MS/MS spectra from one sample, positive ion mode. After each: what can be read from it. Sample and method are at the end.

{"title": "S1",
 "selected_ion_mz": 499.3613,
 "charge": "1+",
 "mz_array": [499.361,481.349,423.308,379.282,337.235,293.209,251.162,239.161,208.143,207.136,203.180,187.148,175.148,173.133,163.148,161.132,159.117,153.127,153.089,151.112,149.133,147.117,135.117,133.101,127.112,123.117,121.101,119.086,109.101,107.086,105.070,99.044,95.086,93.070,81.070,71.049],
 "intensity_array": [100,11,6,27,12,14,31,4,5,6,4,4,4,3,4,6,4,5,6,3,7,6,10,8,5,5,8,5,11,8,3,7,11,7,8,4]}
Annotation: Formula candidates: C26H52NaO7+ (score 0.60, explains 100%). If right, neutral C26H52O7, [M+Na]+. Under C26H52NaO7+: peaks explained: 481.349 C26H50NaO6+, 423.308 C23H44NaO5+, 379.282 C21H40NaO4+, 337.235 C18H34NaO4+, 293.209 C16H30NaO3+, 251.162 C13H24NaO3+, 239.161 C12H24NaO3+, 207.136 C11H20NaO2+, 203.180 C15H23+, 187.148 C14H19+, 175.148 C13H19+, 173.133 C13H17+, 163.148 C12H19+, 161.132 C12H17+, 159.117 C12H15+, 153.127 C10H17O+, 153.089 C7H14NaO2+, 151.112 C10H15O+, 149.133 C11H17+, 127.112 C8H15O+, 119.086 C9H11+, 109.101 C8H13+, 107.086 C8H11+, 105.070 C8H9+, 99.044 C5H7O2+, 95.086 C7H11+, 93.070 C7H9+, 81.070 C6H9+, 71.049 C4H7O+. Elutes at 4.6 min.

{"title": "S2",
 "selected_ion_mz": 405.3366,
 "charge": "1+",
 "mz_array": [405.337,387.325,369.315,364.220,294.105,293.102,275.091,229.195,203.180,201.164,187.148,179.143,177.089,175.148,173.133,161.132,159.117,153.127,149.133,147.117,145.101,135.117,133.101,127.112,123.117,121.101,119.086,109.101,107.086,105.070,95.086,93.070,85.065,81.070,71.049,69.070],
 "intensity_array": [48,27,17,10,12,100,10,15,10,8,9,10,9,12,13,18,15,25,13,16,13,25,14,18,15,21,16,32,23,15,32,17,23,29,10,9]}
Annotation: Composition C26H45O3+; not identified further. (p = 0.93). Elutes at 4.7 min.
Peak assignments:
  405.337 = precursor
  387.325 = C26H43O2+ loss of H2O
  369.315 = C26H41O+ loss of 2 H2O
  229.195 = C17H25+
  203.180 = C15H23+
  201.164 = C15H21+
  187.148 = C14H19+
  179.143 = C12H19O+
  175.148 = C13H19+
  173.133 = C13H17+
  161.132 = C12H17+
  159.117 = C12H15+
  153.127 = C10H17O+
  149.133 = C11H17+
  145.101 = C11H13+
  127.112 = C8H15O+
  119.086 = C9H11+
  109.101 = C8H13+
  107.086 = C8H11+
  105.070 = C8H9+
  95.086 = C7H11+
  93.070 = C7H9+
  85.065 = C5H9O+
  81.070 = C6H9+
  71.049 = C4H7O+
  69.070 = C5H9+

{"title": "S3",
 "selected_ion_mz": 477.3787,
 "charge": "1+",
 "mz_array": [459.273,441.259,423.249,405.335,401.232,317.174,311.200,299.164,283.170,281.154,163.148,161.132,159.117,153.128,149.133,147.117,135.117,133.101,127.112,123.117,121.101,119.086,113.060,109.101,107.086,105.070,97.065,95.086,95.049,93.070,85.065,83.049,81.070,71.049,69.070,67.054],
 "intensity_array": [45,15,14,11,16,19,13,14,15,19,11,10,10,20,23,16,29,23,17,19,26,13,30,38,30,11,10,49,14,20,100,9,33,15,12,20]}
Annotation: Low-mass fragments fit 163.148 C12H19+, 161.132 C12H17+, 159.117 C12H15+, 153.128 C10H17O+, 149.133 C11H17+, 127.112 C8H15O+, 119.086 C9H11+, 113.060 C6H9O2+, 109.101 C8H13+, 107.086 C8H11+, 105.070 C8H9+, 97.065 C6H9O+, 95.086 C7H11+, 95.049 C6H7O+, 93.070 C7H9+, 85.065 C5H9O+, 83.049 C5H7O+, 81.070 C6H9+, 71.049 C4H7O+, 69.070 C5H9+, 67.054 C5H7+. Elutes at 4.6 min.

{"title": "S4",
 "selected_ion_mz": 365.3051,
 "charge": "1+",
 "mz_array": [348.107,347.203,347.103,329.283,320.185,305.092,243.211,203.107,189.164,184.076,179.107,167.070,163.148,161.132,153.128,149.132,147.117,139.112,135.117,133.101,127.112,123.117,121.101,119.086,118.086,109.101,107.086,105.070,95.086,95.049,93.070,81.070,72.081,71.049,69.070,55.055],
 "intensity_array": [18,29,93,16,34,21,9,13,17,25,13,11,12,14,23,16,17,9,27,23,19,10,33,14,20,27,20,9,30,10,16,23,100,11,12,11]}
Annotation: Likely formula C23H40O3 ([M+H]+, ion C23H41O3+). (p = 0.83). Elutes at 4.6 min.
Peak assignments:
  329.283 = C23H37O+ loss of 2 H2O
  189.164 = C14H21+
  179.107 = C11H15O2+
  167.070 = C9H11O3+
  163.148 = C12H19+
  161.132 = C12H17+
  153.128 = C10H17O+
  149.132 = C11H17+
  139.112 = C9H15O+
  127.112 = C8H15O+
  119.086 = C9H11+
  109.101 = C8H13+
  107.086 = C8H11+
  105.070 = C8H9+
  95.086 = C7H11+
  95.049 = C6H7O+
  93.070 = C7H9+
  81.070 = C6H9+
  71.049 = C4H7O+
  69.070 = C5H9+
  55.055 = C4H7+

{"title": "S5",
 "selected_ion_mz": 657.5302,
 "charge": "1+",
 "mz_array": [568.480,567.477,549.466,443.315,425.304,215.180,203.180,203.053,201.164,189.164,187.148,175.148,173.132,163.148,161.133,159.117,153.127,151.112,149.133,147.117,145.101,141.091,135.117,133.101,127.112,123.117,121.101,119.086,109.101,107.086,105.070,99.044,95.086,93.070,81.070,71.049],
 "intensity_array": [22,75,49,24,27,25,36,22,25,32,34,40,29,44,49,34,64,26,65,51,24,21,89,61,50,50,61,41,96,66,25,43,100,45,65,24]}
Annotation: Ion formula probably C38H73O8+. (p = 0.59). Elutes at 4.8 min.
Peak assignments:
  567.477 = C38H63O3+ loss of H10O5
  215.180 = C16H23+
  203.180 = C15H23+
  201.164 = C15H21+
  189.164 = C14H21+
  187.148 = C14H19+
  175.148 = C13H19+
  173.132 = C13H17+
  163.148 = C12H19+
  161.133 = C12H17+
  159.117 = C12H15+
  153.127 = C10H17O+
  151.112 = C10H15O+
  149.133 = C11H17+
  145.101 = C11H13+
  141.091 = C8H13O2+
  127.112 = C8H15O+
  119.086 = C9H11+
  109.101 = C8H13+
  107.086 = C8H11+
  105.070 = C8H9+
  99.044 = C5H7O2+
  95.086 = C7H11+
  93.070 = C7H9+
  81.070 = C6H9+
  71.049 = C4H7O+

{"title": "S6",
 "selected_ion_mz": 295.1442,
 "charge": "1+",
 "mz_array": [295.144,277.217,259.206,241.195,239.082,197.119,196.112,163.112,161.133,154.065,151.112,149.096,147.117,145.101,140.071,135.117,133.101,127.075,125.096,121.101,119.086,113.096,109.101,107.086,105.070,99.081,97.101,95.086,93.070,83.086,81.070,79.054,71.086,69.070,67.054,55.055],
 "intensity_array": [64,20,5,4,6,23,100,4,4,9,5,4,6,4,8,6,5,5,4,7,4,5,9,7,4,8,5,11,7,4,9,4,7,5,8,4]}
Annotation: Likely formula C18H18N2O2 ([M+H]+, ion C18H19N2O2+). (p = 0.82). Elutes at 4.7 min.
Peak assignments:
  295.144 = precursor
  239.082 = C14H11N2O2+ loss of C4H8
  197.119 = C14H15N+•
  196.112 = C14H14N+ loss of C4H5NO2
  163.112 = C11H15O+
  154.065 = C11H8N+
  151.112 = C10H15O+
  145.101 = C11H13+
  140.071 = C7H10NO2+
  127.075 = C7H11O2+
  125.096 = C8H13O+
  113.096 = C7H13O+
  109.101 = C8H13+
  107.086 = C8H11+
  99.081 = C6H11O+
  97.101 = C7H13+
  95.086 = C7H11+
  93.070 = C7H9+
  83.086 = C6H11+
  81.070 = C6H9+
  71.086 = C5H11+
  69.070 = C5H9+
  67.054 = C5H7+

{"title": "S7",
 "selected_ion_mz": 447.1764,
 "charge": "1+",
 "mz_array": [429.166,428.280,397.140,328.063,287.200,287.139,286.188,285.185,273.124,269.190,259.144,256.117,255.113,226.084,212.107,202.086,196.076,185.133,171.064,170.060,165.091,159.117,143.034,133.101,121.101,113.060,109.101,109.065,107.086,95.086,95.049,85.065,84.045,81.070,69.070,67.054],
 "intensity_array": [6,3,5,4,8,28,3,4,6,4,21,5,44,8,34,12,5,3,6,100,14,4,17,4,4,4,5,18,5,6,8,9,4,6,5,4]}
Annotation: Ion formula probably C22H27N2O8+. (p = 0.65). Elutes at 4.7 min.
Peak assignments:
  429.166 = C22H25N2O7+ loss of H2O
  397.140 = C21H21N2O6+ loss of CH6O2
  287.200 = C19H27O2+
  287.139 = C16H19N2O3+
  273.124 = C15H17N2O3+
  269.190 = C19H25O+
  259.144 = C15H19N2O2+
  255.113 = C15H15N2O2+
  212.107 = C14H14NO+
  202.086 = C12H12NO2+
  196.076 = C13H10NO+
  170.060 = C11H8NO+
  165.091 = C10H13O2+
  143.034 = C6H7O4+
  113.060 = C6H9O2+
  109.101 = C8H13+
  109.065 = C7H9O+
  107.086 = C8H11+
  95.086 = C7H11+
  95.049 = C6H7O+
  85.065 = C5H9O+
  84.045 = C4H6NO+
  81.070 = C6H9+
  69.070 = C5H9+
  67.054 = C5H7+

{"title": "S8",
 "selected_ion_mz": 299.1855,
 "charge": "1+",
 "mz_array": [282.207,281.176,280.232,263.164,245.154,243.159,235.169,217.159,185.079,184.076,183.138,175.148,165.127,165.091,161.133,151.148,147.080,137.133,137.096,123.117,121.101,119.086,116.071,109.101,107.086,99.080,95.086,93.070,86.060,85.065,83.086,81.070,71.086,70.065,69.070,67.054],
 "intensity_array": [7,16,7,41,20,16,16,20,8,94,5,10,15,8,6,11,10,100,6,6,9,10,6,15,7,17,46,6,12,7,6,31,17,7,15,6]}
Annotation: Precursor loses 2 H2O to 263.164, 3 H2O to 245.154, CH2O2 + H2O to 235.169, C6H10O5 to 137.133. Low-mass fragments fit 165.127 C11H17O+, 161.133 C12H17+, 151.148 C11H19+, 137.133 C10H17+, 137.096 C9H13O+, 119.086 C9H11+, 109.101 C8H13+, 107.086 C8H11+, 99.080 C6H11O+, 95.086 C7H11+, 93.070 C7H9+, 86.060 C4H8NO+, 85.065 C5H9O+, 83.086 C6H11+, 81.070 C6H9+, 71.086 C5H11+, 70.065 C4H8N+, 69.070 C5H9+, 67.054 C5H7+. Elutes at 4.6 min.

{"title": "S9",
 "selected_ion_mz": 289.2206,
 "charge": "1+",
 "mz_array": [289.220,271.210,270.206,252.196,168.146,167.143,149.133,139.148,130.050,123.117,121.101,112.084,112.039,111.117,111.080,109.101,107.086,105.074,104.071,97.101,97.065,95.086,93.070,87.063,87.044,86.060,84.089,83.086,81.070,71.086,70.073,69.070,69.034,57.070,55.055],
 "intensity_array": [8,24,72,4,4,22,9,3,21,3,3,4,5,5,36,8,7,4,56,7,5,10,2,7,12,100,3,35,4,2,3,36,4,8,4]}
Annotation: Low-mass fragments fit 97.101 C7H13+, 87.044 C4H7O2+, 86.060 C4H8NO+, 83.086 C6H11+, 69.070 C5H9+, 57.070 C4H9+. Elutes at 4.6 min.

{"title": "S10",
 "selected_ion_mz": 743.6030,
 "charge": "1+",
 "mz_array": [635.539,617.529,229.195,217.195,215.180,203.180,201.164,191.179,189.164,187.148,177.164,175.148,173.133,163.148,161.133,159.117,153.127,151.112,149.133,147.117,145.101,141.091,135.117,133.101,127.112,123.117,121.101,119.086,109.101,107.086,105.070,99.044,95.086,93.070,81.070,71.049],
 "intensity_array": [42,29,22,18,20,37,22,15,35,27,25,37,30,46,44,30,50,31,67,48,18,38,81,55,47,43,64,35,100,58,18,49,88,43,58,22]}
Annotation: Formula candidates: C43H83O9+ (score 0.87, explains 96%). If right, neutral C43H82O9, [M+H]+. Under C43H83O9+: peaks explained: 229.195 C17H25+, 217.195 C16H25+, 215.180 C16H23+, 203.180 C15H23+, 201.164 C15H21+, 191.179 C14H23+, 189.164 C14H21+, 187.148 C14H19+, 177.164 C13H21+, 175.148 C13H19+, 173.133 C13H17+, 163.148 C12H19+, 161.133 C12H17+, 159.117 C12H15+, 153.127 C10H17O+, 151.112 C10H15O+, 149.133 C11H17+, 145.101 C11H13+, 141.091 C8H13O2+, 127.112 C8H15O+, 119.086 C9H11+, 109.101 C8H13+, 107.086 C8H11+, 105.070 C8H9+, 99.044 C5H7O2+, 95.086 C7H11+, 93.070 C7H9+, 81.070 C6H9+, 71.049 C4H7O+. Elutes at 4.8 min.

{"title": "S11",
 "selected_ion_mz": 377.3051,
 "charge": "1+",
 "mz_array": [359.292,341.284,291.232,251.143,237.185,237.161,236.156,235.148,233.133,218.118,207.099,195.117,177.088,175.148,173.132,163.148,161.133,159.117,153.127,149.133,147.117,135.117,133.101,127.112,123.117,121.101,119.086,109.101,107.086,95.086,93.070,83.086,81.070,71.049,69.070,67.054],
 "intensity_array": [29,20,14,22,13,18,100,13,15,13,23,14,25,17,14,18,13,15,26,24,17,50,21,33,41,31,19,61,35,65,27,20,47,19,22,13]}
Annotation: Composition C24H41O3+; not identified further. (p = 1.00). Elutes at 4.8 min.
Peak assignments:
  341.284 = C24H37O+ loss of 2 H2O
  291.232 = C19H31O2+ loss of C5H10O
  237.185 = C15H25O2+
  195.117 = C15H15+
  175.148 = C13H19+
  173.132 = C13H17+
  163.148 = C12H19+
  161.133 = C12H17+
  159.117 = C12H15+
  153.127 = C10H17O+
  149.133 = C11H17+
  127.112 = C8H15O+
  119.086 = C9H11+
  109.101 = C8H13+
  107.086 = C8H11+
  95.086 = C7H11+
  93.070 = C7H9+
  83.086 = C6H11+
  81.070 = C6H9+
  71.049 = C4H7O+
  69.070 = C5H9+
  67.054 = C5H7+

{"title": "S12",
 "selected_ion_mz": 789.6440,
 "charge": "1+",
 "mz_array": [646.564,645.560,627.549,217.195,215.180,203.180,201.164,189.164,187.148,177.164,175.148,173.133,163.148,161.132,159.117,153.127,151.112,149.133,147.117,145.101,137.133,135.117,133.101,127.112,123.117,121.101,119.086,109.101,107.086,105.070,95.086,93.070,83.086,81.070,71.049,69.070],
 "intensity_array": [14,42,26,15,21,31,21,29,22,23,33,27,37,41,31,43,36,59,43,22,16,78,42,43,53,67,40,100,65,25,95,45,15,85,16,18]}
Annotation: Low-mass fragments fit 173.133 C13H17+, 163.148 C12H19+, 161.132 C12H17+, 159.117 C12H15+, 153.127 C10H17O+, 151.112 C10H15O+, 149.133 C11H17+, 145.101 C11H13+, 137.133 C10H17+, 127.112 C8H15O+, 119.086 C9H11+, 109.101 C8H13+, 107.086 C8H11+, 105.070 C8H9+, 95.086 C7H11+, 93.070 C7H9+, 83.086 C6H11+, 81.070 C6H9+, 71.049 C4H7O+, 69.070 C5H9+. Elutes at 4.7 min.

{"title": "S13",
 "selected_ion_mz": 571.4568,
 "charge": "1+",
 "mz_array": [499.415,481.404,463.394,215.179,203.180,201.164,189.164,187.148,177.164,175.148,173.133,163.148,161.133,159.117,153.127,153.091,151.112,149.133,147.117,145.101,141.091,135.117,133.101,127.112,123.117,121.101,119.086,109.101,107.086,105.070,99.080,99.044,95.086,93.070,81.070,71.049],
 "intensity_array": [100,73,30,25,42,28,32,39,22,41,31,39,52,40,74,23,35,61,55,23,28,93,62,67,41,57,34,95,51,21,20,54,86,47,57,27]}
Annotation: Formula candidates: C33H63O7+ (score 0.87, explains 100%). If right, neutral C33H62O7, [M+H]+. Under C33H63O7+: assigned ions: 499.415 C33H55O3+, 481.404 C33H53O2+, 215.179 C16H23+, 203.180 C15H23+, 201.164 C15H21+, 189.164 C14H21+, 187.148 C14H19+, 177.164 C13H21+, 175.148 C13H19+, 173.133 C13H17+, 163.148 C12H19+, 161.133 C12H17+, 159.117 C12H15+, 153.127 C10H17O+, 153.091 C9H13O2+, 151.112 C10H15O+, 149.133 C11H17+, 145.101 C11H13+, 141.091 C8H13O2+, 127.112 C8H15O+, 119.086 C9H11+, 109.101 C8H13+, 107.086 C8H11+, 105.070 C8H9+, 99.080 C6H11O+, 99.044 C5H7O2+, 95.086 C7H11+, 93.070 C7H9+, 81.070 C6H9+, 71.049 C4H7O+. Elutes at 4.6 min.

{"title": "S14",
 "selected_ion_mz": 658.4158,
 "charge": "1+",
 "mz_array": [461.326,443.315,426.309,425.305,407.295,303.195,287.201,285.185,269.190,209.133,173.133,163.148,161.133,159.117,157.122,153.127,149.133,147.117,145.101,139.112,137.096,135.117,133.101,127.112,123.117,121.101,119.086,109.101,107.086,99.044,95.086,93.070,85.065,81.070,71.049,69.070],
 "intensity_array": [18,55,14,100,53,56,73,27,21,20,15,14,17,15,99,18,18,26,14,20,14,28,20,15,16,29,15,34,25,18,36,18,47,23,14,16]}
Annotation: Likely formula C34H56O11 ([M+NH4]+, ion C34H60NO11+). (p = 0.99). Elutes at 4.7 min.
Peak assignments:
  461.326 = C28H45O5+
  303.195 = C19H27O3+
  287.201 = C19H27O2+
  285.185 = C19H25O2+
  269.190 = C19H25O+
  209.133 = C16H17+
  173.133 = C13H17+
  163.148 = C12H19+
  161.133 = C12H17+
  159.117 = C12H15+
  157.122 = C9H17O2+
  153.127 = C10H17O+
  149.133 = C11H17+
  145.101 = C11H13+
  139.112 = C9H15O+
  137.096 = C9H13O+
  127.112 = C8H15O+
  119.086 = C9H11+
  109.101 = C8H13+
  107.086 = C8H11+
  99.044 = C5H7O2+
  95.086 = C7H11+
  93.070 = C7H9+
  85.065 = C5H9O+
  81.070 = C6H9+
  71.049 = C4H7O+
  69.070 = C5H9+

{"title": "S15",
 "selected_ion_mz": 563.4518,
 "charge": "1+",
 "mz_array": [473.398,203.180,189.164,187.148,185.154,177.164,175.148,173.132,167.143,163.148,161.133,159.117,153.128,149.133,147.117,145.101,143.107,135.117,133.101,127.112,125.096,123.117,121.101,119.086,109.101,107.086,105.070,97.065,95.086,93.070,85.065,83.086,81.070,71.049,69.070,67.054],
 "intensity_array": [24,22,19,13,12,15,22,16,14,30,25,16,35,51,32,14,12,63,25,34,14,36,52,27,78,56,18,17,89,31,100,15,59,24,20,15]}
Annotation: Formula candidates: C31H63O8+ (score 0.87, explains 100%). If right, neutral C31H62O8, [M+H]+. Under C31H63O8+: main product ions: 473.398 C31H53O3+, 203.180 C15H23+, 189.164 C14H21+, 187.148 C14H19+, 185.154 C11H21O2+, 177.164 C13H21+, 175.148 C13H19+, 173.132 C13H17+, 167.143 C11H19O+, 163.148 C12H19+, 161.133 C12H17+, 159.117 C12H15+, 153.128 C10H17O+, 149.133 C11H17+, 145.101 C11H13+, 143.107 C8H15O2+, 127.112 C8H15O+, 125.096 C8H13O+, 119.086 C9H11+, 109.101 C8H13+, 107.086 C8H11+, 105.070 C8H9+, 97.065 C6H9O+, 95.086 C7H11+, 93.070 C7H9+, 85.065 C5H9O+, 83.086 C6H11+, 81.070 C6H9+, 71.049 C4H7O+, 69.070 C5H9+, 67.054 C5H7+. Elutes at 4.7 min.

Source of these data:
Source: Alternaria
MS platform: Q Exactive
Study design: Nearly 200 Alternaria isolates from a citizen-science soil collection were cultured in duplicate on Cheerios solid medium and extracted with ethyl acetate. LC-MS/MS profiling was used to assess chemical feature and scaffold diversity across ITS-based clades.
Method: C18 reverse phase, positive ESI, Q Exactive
Material: fungal culture extract
Extract: ethyl acetate
Time: 3 weeks
Title: Chemical and Genetic Fungal Diversity
